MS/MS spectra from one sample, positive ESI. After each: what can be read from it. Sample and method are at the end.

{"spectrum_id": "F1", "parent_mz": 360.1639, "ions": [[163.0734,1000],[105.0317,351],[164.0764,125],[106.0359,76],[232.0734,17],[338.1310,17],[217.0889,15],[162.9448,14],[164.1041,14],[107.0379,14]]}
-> Ion C16H26NO8+, likely [M+NH4]+ of C16H22O8; structure open. This scan alone may not settle the call. RT = 50 s

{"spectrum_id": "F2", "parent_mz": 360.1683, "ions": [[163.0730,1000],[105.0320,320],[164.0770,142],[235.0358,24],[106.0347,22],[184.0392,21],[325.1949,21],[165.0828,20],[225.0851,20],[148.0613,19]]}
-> Best ion formula, uncertain: C16H26NO8+. This scan alone may not settle the call. RT = 82 s

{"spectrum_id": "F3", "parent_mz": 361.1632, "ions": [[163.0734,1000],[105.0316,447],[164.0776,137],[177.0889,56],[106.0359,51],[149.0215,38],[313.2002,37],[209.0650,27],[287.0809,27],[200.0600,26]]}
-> Best ion formula, uncertain: C20H25O6+. Another ion of the same compound would help confirm this. RT = 91 s

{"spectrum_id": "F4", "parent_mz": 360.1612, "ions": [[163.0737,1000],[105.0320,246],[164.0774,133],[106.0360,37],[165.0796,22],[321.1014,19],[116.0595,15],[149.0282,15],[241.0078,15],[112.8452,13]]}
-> Ion C16H26NO8+, likely [M+NH4]+ of C16H22O8; structure open. This scan alone may not settle the call. RT = 100 s

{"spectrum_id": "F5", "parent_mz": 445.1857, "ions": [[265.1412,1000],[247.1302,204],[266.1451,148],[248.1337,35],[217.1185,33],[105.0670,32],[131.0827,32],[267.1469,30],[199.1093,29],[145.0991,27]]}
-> Best ion formula, uncertain: C22H30NaO8+. This scan alone may not settle the call. RT = 148 s

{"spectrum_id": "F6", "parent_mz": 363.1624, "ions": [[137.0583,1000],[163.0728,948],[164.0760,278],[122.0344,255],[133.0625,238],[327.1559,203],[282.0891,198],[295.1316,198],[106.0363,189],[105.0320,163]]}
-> Best ion formula, uncertain: C20H24FO5+. This scan alone may not settle the call. RT = 176 s

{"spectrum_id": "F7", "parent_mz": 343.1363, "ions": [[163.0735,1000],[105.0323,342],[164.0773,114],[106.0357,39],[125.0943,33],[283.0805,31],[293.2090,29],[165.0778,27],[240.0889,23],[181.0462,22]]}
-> Fragments: 163.0735 C10H11O2+, 105.0323 C7H5O+. Best ion formula, uncertain: C16H23O8+. RT = 197 s.
Ranked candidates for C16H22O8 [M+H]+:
- 10% O=C(OCCCOC1OC(CO)C(O)C(O)C1O)c1ccccc1 (in silico)
- 90% not listed

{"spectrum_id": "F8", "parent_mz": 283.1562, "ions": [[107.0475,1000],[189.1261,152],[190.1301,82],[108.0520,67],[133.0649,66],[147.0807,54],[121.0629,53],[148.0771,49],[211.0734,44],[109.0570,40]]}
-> Best ion formula, uncertain: C15H23O5+. RT = 213 s

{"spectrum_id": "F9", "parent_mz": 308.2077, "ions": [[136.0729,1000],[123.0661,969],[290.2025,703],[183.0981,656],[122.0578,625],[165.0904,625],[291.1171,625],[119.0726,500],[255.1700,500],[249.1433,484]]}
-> Best ion formula, uncertain: C14H30NO6+. This scan alone may not settle the call. RT = 216 s

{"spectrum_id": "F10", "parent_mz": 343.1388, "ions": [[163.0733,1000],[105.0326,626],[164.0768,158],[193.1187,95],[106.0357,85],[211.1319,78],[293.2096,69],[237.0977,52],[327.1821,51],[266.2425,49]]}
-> Best ion formula, uncertain: C16H23O8+. Another ion of the same compound would help confirm this. RT = 260 s

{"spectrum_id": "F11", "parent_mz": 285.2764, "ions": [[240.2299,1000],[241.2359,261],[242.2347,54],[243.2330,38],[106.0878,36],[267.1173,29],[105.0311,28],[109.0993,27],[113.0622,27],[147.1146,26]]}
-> Best ion formula, uncertain: C18H37O2+. This scan alone may not settle the call. RT = 272 s

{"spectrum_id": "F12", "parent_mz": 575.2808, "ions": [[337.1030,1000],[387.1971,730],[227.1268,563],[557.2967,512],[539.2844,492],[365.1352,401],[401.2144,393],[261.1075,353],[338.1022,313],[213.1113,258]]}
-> Best ion formula, uncertain: C27H39N6O8+. This spectrum alone may not be enough to confirm it. RT = 289 s.
Ranked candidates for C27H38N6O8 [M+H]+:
- 9% CC(NC(=O)CNC(=O)C1CCCN1C(=O)C1CCCN1C(=O)C(N)Cc1ccccc1)C(=O)NC(CO)C(=O)O (in silico)
- 5% NC(=O)CCC(NC(=O)C1CCCN1C(=O)C1CCCN1C(=O)C(N)Cc1ccccc1)C(=O)NC(CO)C(=O)O
- 86% not listed

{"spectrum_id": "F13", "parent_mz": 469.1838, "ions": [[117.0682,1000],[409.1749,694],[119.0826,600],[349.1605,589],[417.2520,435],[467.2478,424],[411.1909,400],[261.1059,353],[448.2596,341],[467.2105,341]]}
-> Best ion formula, uncertain: C24H30NaO8+. This scan alone may not settle the call. RT = 292 s

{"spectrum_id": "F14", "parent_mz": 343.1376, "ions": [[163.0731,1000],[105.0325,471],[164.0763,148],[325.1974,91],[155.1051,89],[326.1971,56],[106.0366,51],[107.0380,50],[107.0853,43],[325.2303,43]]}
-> Best ion formula, uncertain: C16H23O8+. RT = 319 s.
Ranked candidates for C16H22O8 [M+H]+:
- 10% O=C(OCCCOC1OC(CO)C(O)C(O)C1O)c1ccccc1 (in silico)
- 90% not listed

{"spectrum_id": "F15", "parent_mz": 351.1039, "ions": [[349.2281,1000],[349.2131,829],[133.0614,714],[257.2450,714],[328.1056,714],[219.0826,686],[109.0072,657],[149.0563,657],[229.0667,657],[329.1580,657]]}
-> Best ion formula, uncertain: C16H16N4NaO4+. Another ion of the same compound would help confirm this. RT = 340 s

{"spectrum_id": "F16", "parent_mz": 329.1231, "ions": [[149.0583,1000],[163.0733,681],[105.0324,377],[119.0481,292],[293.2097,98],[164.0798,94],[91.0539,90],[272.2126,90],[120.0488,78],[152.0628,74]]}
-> Best ion formula, uncertain: C16H17N4O4+. This scan alone may not settle the call. RT = 342 s

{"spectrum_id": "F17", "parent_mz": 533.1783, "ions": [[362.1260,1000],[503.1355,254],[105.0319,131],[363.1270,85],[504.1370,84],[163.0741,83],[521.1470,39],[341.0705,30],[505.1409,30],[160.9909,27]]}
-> Best ion formula, uncertain: C30H29O9+. Another ion of the same compound would help confirm this. RT = 355 s

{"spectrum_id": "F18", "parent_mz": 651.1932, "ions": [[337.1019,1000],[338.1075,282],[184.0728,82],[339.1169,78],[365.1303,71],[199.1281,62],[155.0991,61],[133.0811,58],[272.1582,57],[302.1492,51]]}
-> Best ion formula, uncertain: C30H35O16+. RT = 376 s

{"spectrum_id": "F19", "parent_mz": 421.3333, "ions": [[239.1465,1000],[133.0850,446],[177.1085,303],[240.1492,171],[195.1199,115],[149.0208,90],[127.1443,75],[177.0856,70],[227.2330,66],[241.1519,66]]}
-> Best ion formula, uncertain: C26H45O4+. This scan alone may not settle the call. Much of the strong signal is not assigned to this ion. RT = 407 s

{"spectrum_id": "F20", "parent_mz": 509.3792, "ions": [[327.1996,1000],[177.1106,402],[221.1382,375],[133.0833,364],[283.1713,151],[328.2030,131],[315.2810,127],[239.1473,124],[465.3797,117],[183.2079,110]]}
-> Best ion formula, uncertain: C30H53O6+. This scan alone may not settle the call. RT = 414 s

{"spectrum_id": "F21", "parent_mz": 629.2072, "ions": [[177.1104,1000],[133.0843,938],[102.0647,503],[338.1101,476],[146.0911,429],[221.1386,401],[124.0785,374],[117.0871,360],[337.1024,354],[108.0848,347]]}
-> Best ion formula, uncertain: C26H38NaO16+. Another ion of the same compound would help confirm this. RT = 416 s

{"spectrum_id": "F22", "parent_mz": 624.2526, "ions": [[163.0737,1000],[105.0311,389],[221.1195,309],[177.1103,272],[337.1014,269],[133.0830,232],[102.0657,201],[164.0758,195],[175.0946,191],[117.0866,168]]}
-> Best ion formula, uncertain: C26H42NO16+. This scan alone may not settle the call. RT = 417 s

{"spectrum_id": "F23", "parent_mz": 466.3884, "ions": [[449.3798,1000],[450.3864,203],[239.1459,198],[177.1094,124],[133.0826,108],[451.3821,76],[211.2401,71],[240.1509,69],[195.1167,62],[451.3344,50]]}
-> Best ion formula, uncertain: C28H52NO4+. Another ion of the same compound would help confirm this. RT = 462 s

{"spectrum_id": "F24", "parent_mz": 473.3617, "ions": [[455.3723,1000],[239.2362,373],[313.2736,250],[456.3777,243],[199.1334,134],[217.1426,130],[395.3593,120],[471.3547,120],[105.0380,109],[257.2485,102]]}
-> Best ion formula, uncertain: C30H49O4+. Much of the strong signal is not assigned to this ion. RT = 473 s

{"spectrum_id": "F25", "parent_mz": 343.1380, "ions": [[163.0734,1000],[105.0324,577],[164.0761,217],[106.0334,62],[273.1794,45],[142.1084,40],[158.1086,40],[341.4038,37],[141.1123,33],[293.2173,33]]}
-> Best ion formula, uncertain: C16H23O8+. RT = 532 s.
Ranked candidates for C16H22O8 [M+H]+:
- 10% O=C(OCCCOC1OC(CO)C(O)C(O)C1O)c1ccccc1 (in silico)
- 90% not listed

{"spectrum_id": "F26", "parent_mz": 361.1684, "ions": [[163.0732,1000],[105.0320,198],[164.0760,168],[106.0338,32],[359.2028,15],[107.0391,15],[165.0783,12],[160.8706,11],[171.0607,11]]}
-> Ion C16H26NO8+, likely [M+NH4]+ of C16H22O8; structure open. The selected precursor is its M+1 isotope peak. RT = 565 s

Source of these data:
Organism: Homo sapiens
MS platform: maXis
Sample: material: skin swab
Study: Topobiographical molecular analysis of human skin
